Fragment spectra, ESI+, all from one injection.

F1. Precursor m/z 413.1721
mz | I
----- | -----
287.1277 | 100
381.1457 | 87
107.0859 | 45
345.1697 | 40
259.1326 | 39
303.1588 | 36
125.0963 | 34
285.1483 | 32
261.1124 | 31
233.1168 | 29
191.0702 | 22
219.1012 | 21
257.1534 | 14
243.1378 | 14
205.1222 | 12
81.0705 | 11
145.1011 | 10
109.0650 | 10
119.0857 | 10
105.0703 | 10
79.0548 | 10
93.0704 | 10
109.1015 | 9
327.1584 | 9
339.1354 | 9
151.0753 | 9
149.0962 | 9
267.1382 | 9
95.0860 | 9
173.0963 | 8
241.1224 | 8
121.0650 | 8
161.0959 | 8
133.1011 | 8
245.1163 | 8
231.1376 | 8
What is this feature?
Formula candidates: C20H30O7P+ (score 0.78, explains 97%); C25H26NaO4+ (score 0.09, explains 91%). If right, neutral C20H29O7P, [M+H]+. If C20H30O7P+: fragment formulas: 381.1457 C19H26O6P+, 339.1354 C17H24O5P+, 303.1588 C18H23O4+, 287.1277 C17H19O4+, 285.1483 C18H21O3+, 267.1382 C18H19O2+, 261.1124 C15H17O4+, 259.1326 C16H19O3+, 257.1534 C17H21O2+, 243.1378 C16H19O2+, 241.1224 C16H17O2+, 233.1168 C14H17O3+, 231.1376 C15H19O2+, 219.1012 C13H15O3+, 205.1222 C13H17O2+, 191.0702 C11H11O3+, 173.0963 C12H13O+, 161.0959 C11H13O+, 151.0753 C9H11O2+, 149.0962 C10H13O+, 125.0963 C8H13O+, 121.0650 C8H9O+, 119.0857 C9H11+, 109.1015 C8H13+, 109.0650 C7H9O+, 107.0859 C8H11+, 105.0703 C8H9+, 95.0860 C7H11+, 93.0704 C7H9+, 81.0705 C6H9+, 79.0548 C6H7+. Mass differences fit CH4O to 381.1457. tR 9.1 min.

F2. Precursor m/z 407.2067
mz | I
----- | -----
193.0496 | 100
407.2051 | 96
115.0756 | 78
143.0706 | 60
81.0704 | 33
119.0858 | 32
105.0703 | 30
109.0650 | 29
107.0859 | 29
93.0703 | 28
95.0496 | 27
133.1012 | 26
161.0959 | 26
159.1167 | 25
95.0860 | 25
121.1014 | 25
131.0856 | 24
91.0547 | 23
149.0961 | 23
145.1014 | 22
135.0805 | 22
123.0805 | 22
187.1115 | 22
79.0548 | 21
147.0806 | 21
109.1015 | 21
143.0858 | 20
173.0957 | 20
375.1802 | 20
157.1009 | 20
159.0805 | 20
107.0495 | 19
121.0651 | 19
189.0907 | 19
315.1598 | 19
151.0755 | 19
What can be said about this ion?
Tentative composition C22H31O7+. tR 9.0 min.
Peak assignments: 407.2051 C22H31O7+ precursor | 375.1802 C21H27O6+ loss of CH4O | 315.1598 C19H23O4+ loss of C3H8O3 | 193.0496 C10H9O4+ | 189.0907 C12H13O2+ | 187.1115 C13H15O+ | 173.0957 C12H13O+ | 161.0959 C11H13O+ | 159.1167 C12H15+ | 159.0805 C11H11O+ | 157.1009 C12H13+ | 151.0755 C9H11O2+ | 149.0961 C10H13O+ | 147.0806 C10H11O+ | 143.0858 C11H11+ | 143.0706 C7H11O3+ | 123.0805 C8H11O+ | 121.0651 C8H9O+ | 119.0858 C9H11+ | 115.0756 C6H11O2+ | 109.1015 C8H13+ | 109.0650 C7H9O+ | 107.0859 C8H11+ | 107.0495 C7H7O+ | 105.0703 C8H9+ | 95.0860 C7H11+ | 95.0496 C6H7O+ | 93.0703 C7H9+ | 91.0547 C7H7+ | 81.0704 C6H9+ | 79.0548 C6H7+

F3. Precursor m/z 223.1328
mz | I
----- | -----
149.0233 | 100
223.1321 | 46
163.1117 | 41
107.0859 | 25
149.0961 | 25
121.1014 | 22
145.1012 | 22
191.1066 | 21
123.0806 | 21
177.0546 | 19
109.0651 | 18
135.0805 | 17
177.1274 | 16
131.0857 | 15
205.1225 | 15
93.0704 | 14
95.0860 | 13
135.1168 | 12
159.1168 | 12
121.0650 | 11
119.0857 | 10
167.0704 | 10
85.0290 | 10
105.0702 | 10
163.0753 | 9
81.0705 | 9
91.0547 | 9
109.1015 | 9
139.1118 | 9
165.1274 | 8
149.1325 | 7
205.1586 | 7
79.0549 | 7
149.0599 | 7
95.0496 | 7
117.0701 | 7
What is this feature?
Ion C13H19O3+, likely [M+H]+ of C13H18O3; structure open. tR 9.0 min.
Peak assignments: 223.1321 C13H19O3+ precursor | 205.1225 C13H17O2+ loss of H2O | 191.1066 C12H15O2+ loss of CH4O | 177.1274 C12H17O+ loss of CH2O2 | 167.0704 C9H11O3+ loss of C4H8 | 165.1274 C11H17O+ loss of C2H2O2 | 163.1117 C11H15O+ loss of C2H4O2 | 163.0753 C10H11O2+ loss of C3H8O | 159.1168 C12H15+ loss of CH2O2 + H2O | 149.1325 C11H17+ loss of C2H2O3 | 149.0961 C10H13O+ loss of C3H6O2 | 149.0599 C9H9O2+ loss of C4H10O | 139.1118 C9H15O+ loss of C4H4O2 | 135.1168 C10H15+ loss of C3H4O3 | 123.0806 C8H11O+ | 121.0650 C8H9O+ | 119.0857 C9H11+ | 117.0701 C9H9+ | 109.1015 C8H13+ | 109.0651 C7H9O+ | 107.0859 C8H11+ | 105.0702 C8H9+ | 95.0860 C7H11+ | 95.0496 C6H7O+ | 93.0704 C7H9+ | 91.0547 C7H7+ | 85.0290 C4H5O2+ | 81.0705 C6H9+ | 79.0549 C6H7+

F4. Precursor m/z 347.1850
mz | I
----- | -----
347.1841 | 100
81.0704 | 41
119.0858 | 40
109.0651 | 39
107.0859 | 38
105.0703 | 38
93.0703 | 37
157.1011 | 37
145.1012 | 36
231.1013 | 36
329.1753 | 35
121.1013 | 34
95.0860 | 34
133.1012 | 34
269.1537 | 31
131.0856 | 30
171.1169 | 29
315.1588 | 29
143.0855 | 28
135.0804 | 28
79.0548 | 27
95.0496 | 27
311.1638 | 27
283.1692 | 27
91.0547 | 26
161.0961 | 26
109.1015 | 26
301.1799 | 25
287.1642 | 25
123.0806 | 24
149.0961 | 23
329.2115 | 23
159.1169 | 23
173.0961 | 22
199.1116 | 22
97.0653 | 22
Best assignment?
Composition C20H27O5+; not identified further. A better scan would help confirm this. tR 9.0 min.
Peak assignments: 347.1841 C20H27O5+ precursor | 329.1753 C20H25O4+ loss of H2O | 315.1588 C19H23O4+ loss of CH4O | 311.1638 C20H23O3+ loss of 2 H2O | 301.1799 C19H25O3+ loss of CH2O2 | 287.1642 C18H23O3+ loss of C2H4O2 | 283.1692 C19H23O2+ loss of CH2O2 + H2O | 269.1537 C18H21O2+ loss of C2H6O3 | 231.1013 C14H15O3+ | 199.1116 C14H15O+ | 173.0961 C12H13O+ | 171.1169 C13H15+ | 161.0961 C11H13O+ | 159.1169 C12H15+ | 157.1011 C12H13+ | 149.0961 C10H13O+ | 143.0855 C11H11+ | 123.0806 C8H11O+ | 119.0858 C9H11+ | 109.1015 C8H13+ | 109.0651 C7H9O+ | 107.0859 C8H11+ | 105.0703 C8H9+ | 97.0653 C6H9O+ | 95.0860 C7H11+ | 95.0496 C6H7O+ | 93.0703 C7H9+ | 91.0547 C7H7+ | 81.0704 C6H9+ | 79.0548 C6H7+

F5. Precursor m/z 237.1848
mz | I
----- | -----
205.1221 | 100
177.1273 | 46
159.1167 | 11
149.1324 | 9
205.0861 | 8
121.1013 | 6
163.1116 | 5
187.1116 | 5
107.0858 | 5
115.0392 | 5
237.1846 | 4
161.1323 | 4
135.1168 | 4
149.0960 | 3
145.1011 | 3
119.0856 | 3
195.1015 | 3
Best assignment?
Composition C15H25O2+; not identified further. Much of the strong signal is not assigned to this ion. tR 9.1 min.

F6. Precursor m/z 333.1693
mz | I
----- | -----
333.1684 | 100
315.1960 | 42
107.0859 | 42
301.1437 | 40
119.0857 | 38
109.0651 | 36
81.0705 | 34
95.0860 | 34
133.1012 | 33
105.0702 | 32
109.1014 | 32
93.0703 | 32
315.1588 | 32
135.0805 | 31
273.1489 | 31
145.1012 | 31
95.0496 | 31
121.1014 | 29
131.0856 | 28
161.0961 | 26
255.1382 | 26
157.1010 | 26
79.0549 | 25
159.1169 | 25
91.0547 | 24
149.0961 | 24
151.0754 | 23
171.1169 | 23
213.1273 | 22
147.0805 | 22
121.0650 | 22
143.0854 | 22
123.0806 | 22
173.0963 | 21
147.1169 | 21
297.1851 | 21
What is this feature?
Tentative composition C19H25O5+. The call may need more than this one scan. tR 8.9 min.
Peak assignments: 333.1684 C19H25O5+ precursor | 315.1588 C19H23O4+ loss of H2O | 301.1437 C18H21O4+ loss of CH4O | 273.1489 C17H21O3+ loss of C2H4O2 | 255.1382 C17H19O2+ loss of C2H6O3 | 213.1273 C15H17O+ | 173.0963 C12H13O+ | 171.1169 C13H15+ | 161.0961 C11H13O+ | 159.1169 C12H15+ | 157.1010 C12H13+ | 151.0754 C9H11O2+ | 149.0961 C10H13O+ | 147.1169 C11H15+ | 147.0805 C10H11O+ | 143.0854 C11H11+ | 123.0806 C8H11O+ | 121.0650 C8H9O+ | 119.0857 C9H11+ | 109.1014 C8H13+ | 109.0651 C7H9O+ | 107.0859 C8H11+ | 105.0702 C8H9+ | 95.0860 C7H11+ | 95.0496 C6H7O+ | 93.0703 C7H9+ | 91.0547 C7H7+ | 81.0705 C6H9+ | 79.0549 C6H7+

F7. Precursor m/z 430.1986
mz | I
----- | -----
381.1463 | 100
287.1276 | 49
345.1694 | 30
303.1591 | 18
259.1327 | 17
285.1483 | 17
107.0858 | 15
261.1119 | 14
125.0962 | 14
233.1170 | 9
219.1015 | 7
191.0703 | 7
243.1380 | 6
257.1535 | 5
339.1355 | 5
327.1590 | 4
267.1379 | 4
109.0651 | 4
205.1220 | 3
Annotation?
Tentative composition C21H33ClNO6+. tR 9.1 min.
Peak assignments: 381.1463 C20H26ClO5+ loss of CH7NO | 345.1694 C17H28ClNO4+• | 339.1355 C18H24ClO4+ loss of C3H9NO2 | 303.1591 C18H23O4+ | 287.1276 C14H22ClNO3+• | 285.1483 C18H21O3+ | 233.1170 C14H17O3+ | 219.1015 C13H15O3+ | 191.0703 C11H11O3+ | 125.0962 C8H13O+ | 107.0858 C8H11+

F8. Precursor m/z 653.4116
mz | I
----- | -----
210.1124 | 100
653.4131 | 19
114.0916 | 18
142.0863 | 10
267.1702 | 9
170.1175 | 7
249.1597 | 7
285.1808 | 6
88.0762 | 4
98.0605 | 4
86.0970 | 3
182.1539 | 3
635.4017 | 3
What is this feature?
Formula candidates: C33H57N4O9+ (score 0.79, explains 100%). If right, neutral C33H56N4O9, [M+H]+. If C33H57N4O9+: fragment formulas: 285.1808 C14H25N2O4+, 267.1702 C14H23N2O3+, 249.1597 C14H21N2O2+, 210.1124 C11H16NO3+, 170.1175 C9H16NO2+, 142.0863 C7H12NO2+, 114.0916 C6H12NO+, 88.0762 C4H10NO+. tR 9.1 min.

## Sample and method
Source given for the study: environmental samples
MS platform: Q Exactive
Extract: PPL solid-phase extraction
Material: seawater dissolved organic matter
Method: positive mode
Study: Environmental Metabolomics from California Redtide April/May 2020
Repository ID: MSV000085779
